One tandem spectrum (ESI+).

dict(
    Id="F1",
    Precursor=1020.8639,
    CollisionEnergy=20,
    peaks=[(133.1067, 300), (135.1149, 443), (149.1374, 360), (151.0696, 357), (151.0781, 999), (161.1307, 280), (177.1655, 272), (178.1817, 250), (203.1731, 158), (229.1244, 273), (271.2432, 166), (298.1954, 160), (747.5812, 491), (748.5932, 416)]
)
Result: No formula scored well. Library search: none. RT = 600 s

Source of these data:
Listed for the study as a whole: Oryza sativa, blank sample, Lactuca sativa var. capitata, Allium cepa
Acquired on: Waters Xevo G2 Q-Tof
Run details: tissue: pericarp; organism: Persea americana
Study: Food lipidomics for 155 agricultural plant products
